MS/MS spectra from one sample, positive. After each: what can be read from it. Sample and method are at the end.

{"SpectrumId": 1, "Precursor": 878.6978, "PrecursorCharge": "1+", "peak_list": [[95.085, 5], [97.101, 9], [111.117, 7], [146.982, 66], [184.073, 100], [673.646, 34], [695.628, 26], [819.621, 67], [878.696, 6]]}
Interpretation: Neutral losses: C3H9N to 819.621. Fragments with one fitting formula: 111.117 C8H15+, 97.101 C7H13+, 95.085 C7H11+. RT 5084 s.

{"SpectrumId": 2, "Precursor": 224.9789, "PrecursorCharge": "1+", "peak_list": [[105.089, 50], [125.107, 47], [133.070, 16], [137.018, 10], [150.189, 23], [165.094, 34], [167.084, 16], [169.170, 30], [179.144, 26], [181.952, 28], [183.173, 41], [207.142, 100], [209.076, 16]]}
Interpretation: Unknown. RT 5036 s.

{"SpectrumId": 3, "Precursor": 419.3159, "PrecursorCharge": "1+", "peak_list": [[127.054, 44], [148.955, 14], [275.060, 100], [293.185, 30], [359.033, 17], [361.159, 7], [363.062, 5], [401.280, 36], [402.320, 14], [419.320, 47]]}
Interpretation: Tentative composition C26H43O4+. A better scan would help confirm this. Some main peaks are unassigned, so the spectrum may be mixed. RT 5050 s.

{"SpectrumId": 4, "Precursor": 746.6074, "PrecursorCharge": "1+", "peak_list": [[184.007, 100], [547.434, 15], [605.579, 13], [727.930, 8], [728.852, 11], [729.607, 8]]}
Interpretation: Tentative composition C42H85NO7P+. A better scan would help confirm this. RT 5066 s.

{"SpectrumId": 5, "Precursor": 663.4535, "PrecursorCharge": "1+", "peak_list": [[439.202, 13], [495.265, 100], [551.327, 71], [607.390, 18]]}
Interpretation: Likely Tris(2,4-di-tert-butylphenyl)phosphate, CC(C)(C)c1ccc(OP(=O)(Oc2ccc(C(C)(C)C)cc2C(C)(C)C)Oc2ccc(C(C)(C)C)cc2C(C)(C)C)c(C(C)(C)C)c1 (C42H63O4P, [M+H]+). RT 5079 s.
Assigned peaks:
439.202: C26H32O4P+
495.265: C30H40O4P+
551.327: C34H48O4P+
607.390: C38H56O4P+
Chance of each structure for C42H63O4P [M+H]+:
Tris(2,4-di-tert-butylphenyl)phosphate, CC(C)(C)c1ccc(OP(=O)(Oc2ccc(C(C)(C)C)cc2C(C)(C)C)Oc2ccc(C(C)(C)C)cc2C(C)(C)C)c(C(C)(C)C)c1, p=0.80
tris(3,5-ditert-butylphenyl) phosphate, CC(C)(C)c1cc(OP(=O)(Oc2cc(C(C)(C)C)cc(C(C)(C)C)c2)Oc2cc(C(C)(C)C)cc(C(C)(C)C)c2)cc(C(C)(C)C)c1, p=0.04
other, p=0.16

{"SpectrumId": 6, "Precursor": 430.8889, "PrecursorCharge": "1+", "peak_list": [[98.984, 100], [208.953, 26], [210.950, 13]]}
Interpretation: Likely inorganic or metal-containing ion. RT 5113 s.

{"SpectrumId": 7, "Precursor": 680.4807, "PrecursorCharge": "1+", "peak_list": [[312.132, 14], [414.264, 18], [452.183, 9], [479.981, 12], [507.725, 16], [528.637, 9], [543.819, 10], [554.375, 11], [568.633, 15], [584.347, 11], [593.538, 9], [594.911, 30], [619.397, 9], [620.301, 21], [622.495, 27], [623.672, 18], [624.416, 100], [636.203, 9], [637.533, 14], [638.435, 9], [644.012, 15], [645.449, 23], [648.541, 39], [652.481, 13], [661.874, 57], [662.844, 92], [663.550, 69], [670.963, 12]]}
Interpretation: Tentative composition C42H67NO4P+. Another ion of the same compound would help confirm this. RT 5043 s.

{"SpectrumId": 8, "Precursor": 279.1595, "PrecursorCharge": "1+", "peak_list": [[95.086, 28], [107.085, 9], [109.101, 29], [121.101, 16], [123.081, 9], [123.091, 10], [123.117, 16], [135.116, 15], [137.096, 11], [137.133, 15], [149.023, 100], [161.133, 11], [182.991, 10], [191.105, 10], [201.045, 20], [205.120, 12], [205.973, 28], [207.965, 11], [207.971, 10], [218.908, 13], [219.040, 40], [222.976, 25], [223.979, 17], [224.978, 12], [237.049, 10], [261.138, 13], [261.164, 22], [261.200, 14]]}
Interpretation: Tentatively Dibutyl phthalate, CCCCOC(=O)c1ccccc1C(=O)OCCCC or a related isomer (C16H22O4, [M+H]+). RT 5040 s.

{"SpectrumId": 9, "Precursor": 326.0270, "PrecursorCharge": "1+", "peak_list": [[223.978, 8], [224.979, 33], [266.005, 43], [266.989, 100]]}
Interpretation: Likely inorganic or metal-containing ion. A better scan would help confirm this. RT 5082 s.

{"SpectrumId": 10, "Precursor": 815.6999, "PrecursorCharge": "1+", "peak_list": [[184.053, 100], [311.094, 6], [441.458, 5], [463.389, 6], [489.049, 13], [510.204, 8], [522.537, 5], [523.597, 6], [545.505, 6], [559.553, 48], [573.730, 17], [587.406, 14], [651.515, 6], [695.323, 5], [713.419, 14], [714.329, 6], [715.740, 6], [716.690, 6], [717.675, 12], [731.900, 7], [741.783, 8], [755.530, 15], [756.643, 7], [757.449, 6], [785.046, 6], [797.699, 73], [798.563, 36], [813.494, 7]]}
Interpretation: A weak lead: PE-Cer 45:1;O2, C47H95N2O6P, [M+H]+. RT 5035 s.

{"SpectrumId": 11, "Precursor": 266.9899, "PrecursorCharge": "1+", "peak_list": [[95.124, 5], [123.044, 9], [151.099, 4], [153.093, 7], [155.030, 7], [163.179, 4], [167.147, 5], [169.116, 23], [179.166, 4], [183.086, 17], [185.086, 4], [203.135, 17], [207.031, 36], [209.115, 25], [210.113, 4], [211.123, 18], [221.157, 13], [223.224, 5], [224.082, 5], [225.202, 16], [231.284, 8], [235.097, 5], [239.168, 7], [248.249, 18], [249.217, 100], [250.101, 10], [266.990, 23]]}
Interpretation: Likely inorganic or metal-containing ion. A better scan would help confirm this. RT 5016 s.

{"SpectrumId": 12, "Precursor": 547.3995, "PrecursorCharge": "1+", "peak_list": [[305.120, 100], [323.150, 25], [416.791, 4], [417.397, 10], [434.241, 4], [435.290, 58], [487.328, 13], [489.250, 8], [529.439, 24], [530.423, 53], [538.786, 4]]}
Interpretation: Ion formula C33H55O6+; adduct and structure open. A better scan would help confirm this. Some main peaks are unassigned, so the spectrum may be mixed. RT 5067 s.

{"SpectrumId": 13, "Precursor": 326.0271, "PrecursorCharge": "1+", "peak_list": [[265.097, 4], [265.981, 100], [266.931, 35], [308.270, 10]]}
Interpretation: Likely inorganic or metal-containing ion. A better scan would help confirm this. RT 5018 s.

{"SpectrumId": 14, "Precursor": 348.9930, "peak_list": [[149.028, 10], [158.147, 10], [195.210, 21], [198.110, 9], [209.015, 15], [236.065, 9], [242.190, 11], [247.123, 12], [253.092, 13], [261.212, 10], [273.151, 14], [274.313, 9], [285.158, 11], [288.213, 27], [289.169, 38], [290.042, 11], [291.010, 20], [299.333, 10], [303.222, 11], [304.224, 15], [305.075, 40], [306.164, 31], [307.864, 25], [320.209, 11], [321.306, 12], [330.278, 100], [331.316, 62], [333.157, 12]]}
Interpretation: Likely inorganic or metal-containing ion. A better scan would help confirm this. RT 5030 s.

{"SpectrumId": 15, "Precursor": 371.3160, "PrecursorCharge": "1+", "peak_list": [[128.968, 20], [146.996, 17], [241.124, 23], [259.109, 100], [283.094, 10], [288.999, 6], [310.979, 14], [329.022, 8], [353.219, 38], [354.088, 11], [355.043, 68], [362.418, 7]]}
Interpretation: Ion formula C22H43O4+; adduct and structure open. A better scan would help confirm this. Some main peaks are unassigned, so the spectrum may be mixed. RT 5074 s.

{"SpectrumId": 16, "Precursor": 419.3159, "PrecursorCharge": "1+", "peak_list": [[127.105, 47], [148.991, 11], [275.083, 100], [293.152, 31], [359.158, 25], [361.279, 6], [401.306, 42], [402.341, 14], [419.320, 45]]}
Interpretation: Tentative composition C26H43O4+. Some main peaks are unassigned, so the spectrum may be mixed. RT 5115 s.

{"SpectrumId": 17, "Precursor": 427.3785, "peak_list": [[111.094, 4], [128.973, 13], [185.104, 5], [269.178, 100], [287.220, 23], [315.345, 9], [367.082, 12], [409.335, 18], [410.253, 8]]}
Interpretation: Tentative composition C26H51O4+. Some main peaks are unassigned, so the spectrum may be mixed. RT 5094 s.

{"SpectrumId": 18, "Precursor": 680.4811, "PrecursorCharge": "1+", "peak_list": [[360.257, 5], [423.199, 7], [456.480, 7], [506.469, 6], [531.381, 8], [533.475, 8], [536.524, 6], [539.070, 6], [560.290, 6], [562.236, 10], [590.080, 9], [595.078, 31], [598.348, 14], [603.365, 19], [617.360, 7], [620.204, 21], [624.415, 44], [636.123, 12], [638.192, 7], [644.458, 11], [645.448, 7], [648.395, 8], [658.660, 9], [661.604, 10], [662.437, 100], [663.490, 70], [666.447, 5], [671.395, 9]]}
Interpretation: Tentative composition C42H67NO4P+. Another ion of the same compound would help confirm this. RT 5106 s.

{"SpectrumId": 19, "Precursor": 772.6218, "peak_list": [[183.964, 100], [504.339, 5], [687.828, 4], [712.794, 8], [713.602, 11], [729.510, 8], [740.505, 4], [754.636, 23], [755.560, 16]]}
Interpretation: Probably PC O-36:2, C44H86NO7P, as [M+H]+. RT 5076 s.
Assigned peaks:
183.964: C2H3NO7P+

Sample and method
Organism or sample type: Homo sapiens
MS platform: LTQ Orbitrap Velos
Method: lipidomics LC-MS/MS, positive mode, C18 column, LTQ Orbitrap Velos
Material: cultured lung cells, lipid extract
Time: 12 h
Treatment: mock infection
Strain: Calu-3
Extract: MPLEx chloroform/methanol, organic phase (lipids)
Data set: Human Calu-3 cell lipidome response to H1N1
Keywords: omics, lipidomics, H7N9
Repository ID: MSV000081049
